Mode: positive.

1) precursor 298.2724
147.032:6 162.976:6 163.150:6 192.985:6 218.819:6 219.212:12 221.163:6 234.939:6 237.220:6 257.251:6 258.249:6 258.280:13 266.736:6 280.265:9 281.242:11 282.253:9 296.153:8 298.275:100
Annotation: Ion formula probably C18H36NO2+. RT = 372 s

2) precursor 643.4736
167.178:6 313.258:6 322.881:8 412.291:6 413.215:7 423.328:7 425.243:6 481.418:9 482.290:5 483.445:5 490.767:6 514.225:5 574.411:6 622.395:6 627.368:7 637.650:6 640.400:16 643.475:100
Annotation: Ion formula probably C34H68NaO9+. This ion alone may not settle the call. RT = 405 s

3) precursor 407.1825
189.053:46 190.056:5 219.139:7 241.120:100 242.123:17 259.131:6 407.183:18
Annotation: C23H28NaO5+; most likely C23H28O5 as [M+Na]+. No structure assigned. Confidence 0.80. RT = 427 s

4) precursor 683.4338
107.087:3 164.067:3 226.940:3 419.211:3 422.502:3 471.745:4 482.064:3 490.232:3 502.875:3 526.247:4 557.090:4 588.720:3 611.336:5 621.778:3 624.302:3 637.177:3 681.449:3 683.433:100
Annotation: Ion formula probably C35H64NaO11+. This ion alone may not settle the call. RT = 379 s

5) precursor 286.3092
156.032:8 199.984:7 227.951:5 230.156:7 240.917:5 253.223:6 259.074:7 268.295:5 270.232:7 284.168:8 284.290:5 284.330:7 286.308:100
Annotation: Ion formula probably C18H40NO+. This scan alone may not settle the call. RT = 414 s

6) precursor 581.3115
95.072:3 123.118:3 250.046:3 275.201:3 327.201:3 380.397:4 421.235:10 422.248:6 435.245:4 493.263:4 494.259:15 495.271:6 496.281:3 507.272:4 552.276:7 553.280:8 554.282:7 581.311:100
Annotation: Ion formula probably C35H41N4O4+. This scan alone may not settle the call. Confidence 0.73. RT = 438 s

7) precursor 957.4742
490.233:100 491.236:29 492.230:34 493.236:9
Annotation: Ion formula probably C50H76Cl2N2NaO10+. This ion alone may not settle the call. Confidence 0.60. RT = 378 s

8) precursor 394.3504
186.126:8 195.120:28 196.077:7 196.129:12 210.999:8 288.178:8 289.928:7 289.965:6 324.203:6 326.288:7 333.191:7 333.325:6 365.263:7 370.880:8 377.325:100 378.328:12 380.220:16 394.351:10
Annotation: Ion formula probably C21H48NO5+. This scan alone may not settle the call. Confidence 0.71. RT = 411 s.
Ranked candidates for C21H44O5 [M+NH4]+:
2-[2-[2-(2-tridecoxyethoxy)ethoxy]ethoxy]ethanol, CCCCCCCCCCCCCOCCOCCOCCOCCO, p=0.24
other, p=0.76

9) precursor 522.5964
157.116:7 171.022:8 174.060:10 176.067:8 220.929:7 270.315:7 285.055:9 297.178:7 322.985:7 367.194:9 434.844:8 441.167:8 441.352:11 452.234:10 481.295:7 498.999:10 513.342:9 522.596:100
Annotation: Ion formula probably C36H76N+. This scan alone may not settle the call. RT = 481 s

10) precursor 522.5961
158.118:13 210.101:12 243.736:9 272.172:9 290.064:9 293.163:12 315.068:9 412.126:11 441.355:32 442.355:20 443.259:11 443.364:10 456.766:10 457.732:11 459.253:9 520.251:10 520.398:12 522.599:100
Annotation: Ion formula probably C36H76N+. This scan alone may not settle the call. Much of the strong signal is not assigned to this ion. RT = 457 s

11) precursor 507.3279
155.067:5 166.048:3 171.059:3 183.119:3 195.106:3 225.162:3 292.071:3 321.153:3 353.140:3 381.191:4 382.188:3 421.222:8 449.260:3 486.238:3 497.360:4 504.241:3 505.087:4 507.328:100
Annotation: Ion formula probably C29H47O7+. This scan alone may not settle the call. RT = 388 s

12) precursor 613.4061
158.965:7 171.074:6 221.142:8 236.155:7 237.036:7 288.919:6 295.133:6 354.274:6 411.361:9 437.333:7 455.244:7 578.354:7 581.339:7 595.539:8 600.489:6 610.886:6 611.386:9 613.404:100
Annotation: Composition C35H58NaO7+; not identified further. This ion alone may not settle the call. RT = 474 s

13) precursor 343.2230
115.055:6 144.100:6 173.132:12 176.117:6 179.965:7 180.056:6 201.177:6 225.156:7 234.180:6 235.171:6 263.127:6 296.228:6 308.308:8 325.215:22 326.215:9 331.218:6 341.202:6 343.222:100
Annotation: Ion formula probably C20H32NaO3+. This scan alone may not settle the call. RT = 363 s

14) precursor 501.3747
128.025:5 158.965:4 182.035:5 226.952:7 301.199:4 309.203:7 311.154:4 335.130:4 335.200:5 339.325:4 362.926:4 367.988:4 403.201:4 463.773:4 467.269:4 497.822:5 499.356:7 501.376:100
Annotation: Ion formula probably C26H54NaO7+. This ion alone may not settle the call. RT = 422 s

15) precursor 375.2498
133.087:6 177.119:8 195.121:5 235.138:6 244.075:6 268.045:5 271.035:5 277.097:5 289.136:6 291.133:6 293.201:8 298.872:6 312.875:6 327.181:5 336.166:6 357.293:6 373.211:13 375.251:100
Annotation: Ion formula probably C21H36NaO4+. This ion alone may not settle the call. RT = 394 s

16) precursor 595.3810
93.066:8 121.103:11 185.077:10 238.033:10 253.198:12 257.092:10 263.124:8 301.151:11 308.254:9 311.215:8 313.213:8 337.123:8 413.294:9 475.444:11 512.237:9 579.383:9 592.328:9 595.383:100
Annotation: Ion formula probably C31H56NaO9+. This ion alone may not settle the call. RT = 381 s

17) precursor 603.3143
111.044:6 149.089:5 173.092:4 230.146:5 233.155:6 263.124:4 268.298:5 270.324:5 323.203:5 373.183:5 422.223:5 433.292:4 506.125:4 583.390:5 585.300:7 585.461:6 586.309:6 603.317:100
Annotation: Main product ions: 585.300 C31H46NaO9+, 233.155 C15H21O2+, 111.044 C6H7O2+. Ion formula probably C31H48NaO10+. RT = 416 s

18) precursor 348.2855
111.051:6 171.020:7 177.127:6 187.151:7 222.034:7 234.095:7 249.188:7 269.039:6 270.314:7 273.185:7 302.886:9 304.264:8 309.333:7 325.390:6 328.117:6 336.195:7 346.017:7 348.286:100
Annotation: Ion formula probably C20H39NNaO2+. This ion alone may not settle the call. RT = 424 s

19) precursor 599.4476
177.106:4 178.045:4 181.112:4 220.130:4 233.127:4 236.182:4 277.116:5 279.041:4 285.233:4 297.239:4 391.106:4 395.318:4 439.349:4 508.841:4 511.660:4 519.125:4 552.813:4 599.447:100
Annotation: Ion formula probably C32H64NaO8+. This ion alone may not settle the call. RT = 438 s

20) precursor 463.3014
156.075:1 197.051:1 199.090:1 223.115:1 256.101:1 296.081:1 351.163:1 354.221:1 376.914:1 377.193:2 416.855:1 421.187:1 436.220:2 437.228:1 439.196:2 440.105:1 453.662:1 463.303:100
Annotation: Ion formula probably C25H44NaO6+. This ion alone may not settle the call. RT = 390 s

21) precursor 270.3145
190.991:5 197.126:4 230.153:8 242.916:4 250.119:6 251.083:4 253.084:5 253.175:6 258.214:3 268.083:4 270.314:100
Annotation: Ion formula probably C18H40N+. This scan alone may not settle the call. RT = 407 s

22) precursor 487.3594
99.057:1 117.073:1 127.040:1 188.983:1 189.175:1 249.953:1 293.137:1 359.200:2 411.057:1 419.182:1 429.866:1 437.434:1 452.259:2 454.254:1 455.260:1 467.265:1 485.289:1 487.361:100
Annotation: Ion formula probably C25H52NaO7+. This ion alone may not settle the call. RT = 397 s

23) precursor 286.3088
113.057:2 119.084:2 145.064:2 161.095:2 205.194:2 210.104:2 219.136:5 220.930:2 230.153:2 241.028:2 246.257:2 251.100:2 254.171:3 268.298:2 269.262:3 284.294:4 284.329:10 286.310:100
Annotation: Ion formula probably C18H40NO+. This scan alone may not settle the call. RT = 446 s

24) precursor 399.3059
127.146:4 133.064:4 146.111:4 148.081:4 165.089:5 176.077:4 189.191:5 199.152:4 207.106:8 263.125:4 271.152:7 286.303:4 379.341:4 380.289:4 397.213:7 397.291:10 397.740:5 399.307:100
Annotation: Ion formula probably C21H44NaO5+. This ion alone may not settle the call. RT = 391 s

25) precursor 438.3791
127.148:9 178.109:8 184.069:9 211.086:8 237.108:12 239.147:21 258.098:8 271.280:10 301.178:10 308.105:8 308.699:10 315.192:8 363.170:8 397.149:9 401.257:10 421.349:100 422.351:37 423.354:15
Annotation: Composition C23H52NO6+; not identified further. Class: Organooxygen compounds. This scan alone may not settle the call. Confidence 0.92. RT = 408 s

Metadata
Organism: Cyanobacteria
Mass spectrometer: maXis
Preparation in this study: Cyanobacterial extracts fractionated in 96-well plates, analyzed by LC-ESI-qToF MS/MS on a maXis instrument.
Run details: method: LC-ESI-qToF MS/MS, maXis
Title: Cyanobacteria
MassIVE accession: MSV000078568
